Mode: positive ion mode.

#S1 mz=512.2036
mass=313.118, height=56 C17H17N2O4+
mass=407.120, height=33
mass=448.183, height=46
mass=466.196, height=236 C25H28N3O6+ loss of CH2O2
mass=476.180, height=294 C26H26N3O6+ loss of 2 H2O
mass=494.192, height=1000 C26H28N3O7+ loss of H2O
mass=495.194, height=113
mass=512.202, height=96 C26H30N3O8+ precursor
Call: Likely formula C26H29N3O8 ([M+H]+, ion C26H30N3O8+).

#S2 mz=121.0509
mass=40.018, height=19
mass=52.018, height=31 C3H2N+ loss of C2H3N3
mass=55.055, height=31
mass=65.039, height=368
mass=67.030, height=181 C3H3N2+ loss of C2H2N2
mass=77.039, height=69
mass=79.055, height=25
mass=91.054, height=51
mass=93.034, height=91
mass=94.040, height=586 C4H4N3+ loss of HCN
mass=121.051, height=1000 C5H5N4+ precursor
Call: [M+H]+ of C5H4N4, probably Purine, c1ncc2nc[nH]c2n1.
Possible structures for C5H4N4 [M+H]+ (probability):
81% Purine, c1ncc2nc[nH]c2n1
19% something else

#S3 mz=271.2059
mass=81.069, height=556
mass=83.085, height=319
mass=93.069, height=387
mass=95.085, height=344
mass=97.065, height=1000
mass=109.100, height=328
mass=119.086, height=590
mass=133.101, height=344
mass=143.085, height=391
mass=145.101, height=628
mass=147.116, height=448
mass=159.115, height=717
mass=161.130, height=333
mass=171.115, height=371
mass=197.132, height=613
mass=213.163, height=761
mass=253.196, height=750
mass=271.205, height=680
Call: Neutral losses: H2O to 253.196. Low-mass fragments fit 145.101 C11H13+, 143.085 C11H11+, 133.101 C10H13+, 119.086 C9H11+, 97.065 C6H9O+, 95.085 C7H11+, 93.069 C7H9+, 83.085 C6H11+, 81.069 C6H9+.

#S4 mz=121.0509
mass=55.054, height=66
mass=65.039, height=58
mass=67.029, height=217 C3H3N2+ loss of C2H2N2
mass=77.039, height=60
mass=79.054, height=55
mass=91.054, height=57
mass=93.070, height=38
mass=94.040, height=651 C4H4N3+ loss of HCN
mass=105.070, height=28
mass=121.051, height=1000 C5H5N4+ precursor
Call: Tentatively Purine, c1ncc2nc[nH]c2n1 (C5H4N4, [M+H]+). This spectrum alone may not be enough to confirm it.
Possible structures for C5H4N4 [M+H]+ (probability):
59% Purine, c1ncc2nc[nH]c2n1
41% something else

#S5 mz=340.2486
mass=60.081, height=154 C3H10N+
mass=85.028, height=1000 C4H5O2+
mass=95.085, height=57 C7H11+
mass=144.102, height=50 C7H14NO2+
mass=161.132, height=50 C12H17+
mass=340.247, height=170 C19H34NO4+ precursor
Call: Probably CAR 12:2, C19H33NO4, as [M+H]+.

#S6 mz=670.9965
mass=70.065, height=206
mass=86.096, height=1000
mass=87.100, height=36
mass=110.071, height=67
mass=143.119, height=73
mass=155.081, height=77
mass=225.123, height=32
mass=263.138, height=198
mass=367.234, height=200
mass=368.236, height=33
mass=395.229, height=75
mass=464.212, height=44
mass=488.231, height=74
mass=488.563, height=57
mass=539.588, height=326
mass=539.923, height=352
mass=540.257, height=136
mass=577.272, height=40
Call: Low-mass fragments fit 155.081 C7H11N2O2+, 110.071 C5H8N3+, 86.096 C5H12N+, 70.065 C4H8N+. Often a marker: 86.096 (leucine or isoleucine immonium), 70.065 (proline immonium); isomers are possible.

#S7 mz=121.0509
mass=52.019, height=63 C3H2N+ loss of C2H3N3
mass=65.038, height=28
mass=67.029, height=199 C3H3N2+ loss of C2H2N2
mass=77.039, height=57
mass=79.055, height=54
mass=91.054, height=40
mass=92.900, height=19
mass=94.040, height=598 C4H4N3+ loss of HCN
mass=121.051, height=1000 C5H5N4+ precursor
Call: [M+H]+ of C5H4N4, probably Purine, c1ncc2nc[nH]c2n1.
Possible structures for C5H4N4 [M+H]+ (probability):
83% Purine, c1ncc2nc[nH]c2n1
17% something else

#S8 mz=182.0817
mass=41.039, height=61 C3H5+
mass=44.014, height=134
mass=53.938, height=80
mass=56.935, height=115
mass=70.065, height=142 C4H8N+
mass=80.056, height=48
mass=91.054, height=622 C7H7+ benzyl/tropylium
mass=93.976, height=78
mass=95.048, height=93
mass=119.049, height=1000 C8H7O+ loss of CH5NO2
mass=123.044, height=660 C7H7O2+ loss of C2H5NO
mass=124.048, height=100
mass=124.963, height=66
mass=136.047, height=45
mass=136.076, height=601 C8H10NO+ tyrosine immonium
mass=140.044, height=88
mass=150.870, height=68
mass=182.084, height=138
Call: [M+H]+ of C9H11NO3, probably Tyrosine, NC(Cc1ccc(O)cc1)C(=O)O. Likely class: Carboxylic acids and derivatives.
Possible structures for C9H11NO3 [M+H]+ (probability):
88% Tyrosine, NC(Cc1ccc(O)cc1)C(=O)O
12% something else

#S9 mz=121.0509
mass=41.039, height=17
mass=52.019, height=61 C3H2N+ loss of C2H3N3
mass=65.038, height=22
mass=67.029, height=252 C3H3N2+ loss of C2H2N2
mass=77.038, height=89
mass=79.054, height=36
mass=91.054, height=31
mass=94.040, height=556 C4H4N3+ loss of HCN
mass=121.050, height=1000 C5H5N4+ precursor
Call: Tentatively Purine, c1ncc2nc[nH]c2n1 (C5H4N4, [M+H]+). This spectrum alone may not be enough to confirm it.
Possible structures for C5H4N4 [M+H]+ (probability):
59% Purine, c1ncc2nc[nH]c2n1
41% something else

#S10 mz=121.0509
mass=43.029, height=50
mass=52.018, height=41 C3H2N+ loss of C2H3N3
mass=55.054, height=25
mass=67.029, height=238 C3H3N2+ loss of C2H2N2
mass=77.037, height=76
mass=79.054, height=57
mass=91.054, height=32
mass=93.034, height=20
mass=94.040, height=624 C4H4N3+ loss of HCN
mass=121.050, height=1000 C5H5N4+ precursor
Call: Tentatively Purine, c1ncc2nc[nH]c2n1 (C5H4N4, [M+H]+). This spectrum alone may not be enough to confirm it.
Possible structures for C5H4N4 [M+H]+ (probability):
59% Purine, c1ncc2nc[nH]c2n1
41% something else

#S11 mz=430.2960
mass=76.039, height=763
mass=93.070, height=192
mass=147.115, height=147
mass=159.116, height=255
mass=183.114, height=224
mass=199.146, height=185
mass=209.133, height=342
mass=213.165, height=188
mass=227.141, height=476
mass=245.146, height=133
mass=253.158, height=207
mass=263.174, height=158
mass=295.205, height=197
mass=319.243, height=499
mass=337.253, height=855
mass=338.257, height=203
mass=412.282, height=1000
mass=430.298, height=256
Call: Low-mass fragments fit 159.116 C12H15+, 93.070 C7H9+, 76.039 C2H6NO2+.

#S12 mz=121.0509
mass=52.019, height=73 C3H2N+ loss of C2H3N3
mass=65.039, height=53
mass=67.029, height=206 C3H3N2+ loss of C2H2N2
mass=77.039, height=32
mass=79.054, height=52
mass=91.055, height=33
mass=93.069, height=46
mass=94.040, height=727 C4H4N3+ loss of HCN
mass=121.051, height=1000 C5H5N4+ precursor
Call: [M+H]+ of C5H4N4, probably Purine, c1ncc2nc[nH]c2n1.
Possible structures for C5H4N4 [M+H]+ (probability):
83% Purine, c1ncc2nc[nH]c2n1
17% something else

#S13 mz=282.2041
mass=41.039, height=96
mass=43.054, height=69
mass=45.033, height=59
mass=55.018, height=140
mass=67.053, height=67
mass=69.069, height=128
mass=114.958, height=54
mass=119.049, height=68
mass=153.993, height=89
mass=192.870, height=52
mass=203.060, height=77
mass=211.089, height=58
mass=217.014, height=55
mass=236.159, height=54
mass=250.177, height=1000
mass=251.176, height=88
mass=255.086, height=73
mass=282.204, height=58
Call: Neutral losses: CH4O to 250.177. Low-mass fragments fit 55.018 C3H3O+, 45.033 C2H5O+, 43.054 C3H7+.

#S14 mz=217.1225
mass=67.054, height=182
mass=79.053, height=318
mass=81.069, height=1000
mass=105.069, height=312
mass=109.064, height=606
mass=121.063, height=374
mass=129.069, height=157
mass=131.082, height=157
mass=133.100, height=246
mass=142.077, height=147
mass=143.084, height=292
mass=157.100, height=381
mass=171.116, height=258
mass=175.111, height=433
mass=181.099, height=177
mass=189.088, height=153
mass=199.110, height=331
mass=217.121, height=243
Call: Ion formula C14H17O2+; adduct and structure open.

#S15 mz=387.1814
mass=69.033, height=108 C4H5O+
mass=105.069, height=1000 C8H9+
mass=106.072, height=31
mass=121.064, height=224 C8H9O+
mass=129.053, height=36
Call: Likely formula C22H26O6 ([M+H]+, ion C22H27O6+).
Possible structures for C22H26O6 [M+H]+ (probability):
34% Cc1ccc(C2OC3COC(c4ccc(C)cc4)OC3C(C(O)CO)O2)cc1
11% Cc1ccccc1C1(C)OC2COC(c3ccccc3)OC2C(C(O)CO)O1
6% Cc1ccc(C2OCC(C(O)C(O)C3COC(c4ccc(C)cc4)O3)O2)cc1
5% CC1(c2ccccc2)OC2COC(C)(c3ccccc3)OC2C(C(O)CO)O1
4% Cc1ccc(C2OCC(C3OC(c4ccc(C)cc4)OC3C(O)CO)O2)cc1
40% something else

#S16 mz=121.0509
mass=52.018, height=40 C3H2N+ loss of C2H3N3
mass=65.038, height=22
mass=67.029, height=185 C3H3N2+ loss of C2H2N2
mass=77.039, height=80
mass=79.055, height=40
mass=91.054, height=30
mass=94.040, height=685 C4H4N3+ loss of HCN
mass=121.051, height=1000 C5H5N4+ precursor
Call: Tentatively Purine, c1ncc2nc[nH]c2n1 (C5H4N4, [M+H]+). This spectrum alone may not be enough to confirm it.
Possible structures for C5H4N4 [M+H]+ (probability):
59% Purine, c1ncc2nc[nH]c2n1
41% something else

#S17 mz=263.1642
mass=43.018, height=328 C2H3O+
mass=55.017, height=428 C3H3O+
mass=55.054, height=556 C4H7+
mass=67.055, height=398 C5H7+
mass=69.070, height=771 C5H9+
mass=97.101, height=299 C7H13+
mass=121.026, height=295
mass=121.102, height=1000
mass=123.079, height=310 C8H11O+
mass=133.101, height=369 C10H13+
mass=137.096, height=587 C9H13O+
mass=147.078, height=339
mass=149.056, height=448
mass=157.873, height=381
mass=161.131, height=347
mass=175.108, height=347
mass=175.147, height=797 C13H19+ loss of C3H4O3
mass=203.144, height=416 C14H19O+ loss of C2H4O2
Call: Ion formula C16H23O3+; adduct and structure open.

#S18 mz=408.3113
mass=93.068, height=106
mass=100.075, height=121 C5H10NO+
mass=109.064, height=128 C7H9O+
mass=123.080, height=123 C8H11O+
mass=159.114, height=173
mass=171.119, height=112
mass=191.139, height=106
mass=209.126, height=259
mass=213.161, height=95
mass=227.143, height=263
mass=227.179, height=134
mass=288.137, height=144
mass=318.150, height=177
mass=319.241, height=393 C24H31+ loss of H11NO4
mass=337.252, height=697 C24H33O+ loss of H9NO3
mass=348.157, height=348
mass=354.279, height=1000 C24H36NO+ loss of 3 H2O
mass=372.285, height=108
Call: Likely formula C24H41NO4 ([M+H]+, ion C24H42NO4+). Likely class: Steroids and steroid derivatives.
Possible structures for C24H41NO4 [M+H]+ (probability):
40% CC(CCC(N)=O)C1CCC2C3C(O)CC4CC(O)CCC4(C)C3CC(O)C12C
6% CC(CCC(=O)O)C1CCC2C3C(O)CC4CC(N)CCC4(C)C3CC(O)C12C
54% something else

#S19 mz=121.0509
mass=52.018, height=37 C3H2N+ loss of C2H3N3
mass=67.029, height=234 C3H3N2+ loss of C2H2N2
mass=77.038, height=47
mass=79.054, height=28
mass=91.055, height=28
mass=94.040, height=672 C4H4N3+ loss of HCN
mass=121.051, height=1000 C5H5N4+ precursor
Call: [M+H]+ of C5H4N4, probably Purine, c1ncc2nc[nH]c2n1.
Possible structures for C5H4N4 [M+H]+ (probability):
85% Purine, c1ncc2nc[nH]c2n1
15% something else

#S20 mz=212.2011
mass=43.054, height=18 C3H7+
mass=44.013, height=68 CH2NO+
mass=46.064, height=40 C2H8N+
mass=55.054, height=58 C4H7+
mass=57.069, height=67 C4H9+
mass=69.069, height=166 C5H9+
mass=71.084, height=20
mass=72.044, height=152 C3H6NO+
mass=74.059, height=21 C3H8NO+
mass=81.069, height=37 C6H9+
mass=83.085, height=244 C6H11+
mass=95.085, height=31 C7H11+
mass=97.101, height=40 C7H13+
mass=107.083, height=15
mass=123.115, height=19
mass=156.137, height=23 C9H18NO+ loss of C4H8
mass=170.153, height=213 C10H20NO+ loss of C3H6
mass=212.200, height=1000 C13H26NO+ precursor
Call: [M+H]+ of C13H25NO, probably N-Ethyl-4-menthane-3-carboxamide, CCNC(=O)C1CC(C)CCC1C(C)C. Likely class: Prenol lipids.
Possible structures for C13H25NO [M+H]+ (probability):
80% N-Ethyl-4-menthane-3-carboxamide, CCNC(=O)C1CC(C)CCC1C(C)C
20% something else

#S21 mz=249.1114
mass=55.054, height=1000 C4H7+
mass=85.064, height=91 C5H9O+
mass=91.055, height=57
mass=95.085, height=46 C7H11+
mass=105.068, height=43
mass=119.083, height=45
mass=121.101, height=38
mass=123.041, height=32
mass=133.099, height=34
mass=135.043, height=106 C8H7O2+
mass=145.097, height=31
mass=153.053, height=555
mass=158.866, height=31
mass=161.093, height=52
mass=165.052, height=69
mass=175.040, height=33
mass=189.090, height=199 C12H13O2+ loss of C2H4O2
mass=207.101, height=149 C12H15O3+ loss of C2H2O
Call: Best ion formula, uncertain: C14H17O4+. This spectrum alone may not be enough to confirm it.

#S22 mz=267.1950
mass=55.018, height=402 C3H3O+
mass=67.054, height=311 C5H7+
mass=79.055, height=422 C6H7+
mass=81.070, height=522 C6H9+
mass=83.086, height=370 C6H11+
mass=91.054, height=338 C7H7+
mass=93.069, height=269 C7H9+
mass=95.086, height=400 C7H11+
mass=107.085, height=268 C8H11+
mass=119.050, height=258
mass=119.084, height=566 C9H11+
mass=121.101, height=1000 C9H13+
mass=133.100, height=500 C10H13+
mass=135.117, height=441 C10H15+
mass=147.117, height=283 C11H15+
mass=165.055, height=690
mass=189.094, height=275
mass=221.118, height=248
Call: Best ion formula, uncertain: C16H27O3+.
Possible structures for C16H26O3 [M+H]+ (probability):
11% COC(=O)C=C(C)CCC=C(C)CCC1OC1(C)C
89% something else

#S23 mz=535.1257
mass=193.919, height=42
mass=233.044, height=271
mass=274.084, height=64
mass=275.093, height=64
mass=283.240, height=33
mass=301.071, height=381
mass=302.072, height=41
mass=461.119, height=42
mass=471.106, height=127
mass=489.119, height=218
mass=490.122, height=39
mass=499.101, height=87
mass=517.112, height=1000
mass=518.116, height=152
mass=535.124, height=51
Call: Neutral losses: H2O to 517.112, CH2O2 to 489.119.

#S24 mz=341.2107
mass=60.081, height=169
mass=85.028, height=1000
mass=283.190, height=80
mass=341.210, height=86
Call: Low-mass fragments fit 85.028 C4H5O2+, 60.081 C3H10N+. Often a marker: 85.028 (the acylcarnitine marker); isomers are possible.

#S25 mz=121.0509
mass=52.018, height=35 C3H2N+ loss of C2H3N3
mass=65.039, height=21
mass=67.029, height=187 C3H3N2+ loss of C2H2N2
mass=67.053, height=18
mass=77.038, height=41
mass=79.054, height=25
mass=91.055, height=20
mass=93.034, height=17
mass=94.040, height=534 C4H4N3+ loss of HCN
mass=105.069, height=17
mass=121.051, height=1000 C5H5N4+ precursor
Call: [M+H]+ of C5H4N4, probably Purine, c1ncc2nc[nH]c2n1.
Possible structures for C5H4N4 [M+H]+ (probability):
84% Purine, c1ncc2nc[nH]c2n1
16% something else

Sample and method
Species: Homo sapiens
Acquired on: 6545 Q-TOF LC/MS
Dose: 40 uL injection
Data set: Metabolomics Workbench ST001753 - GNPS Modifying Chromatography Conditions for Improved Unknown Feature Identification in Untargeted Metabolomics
Tags: GNPS
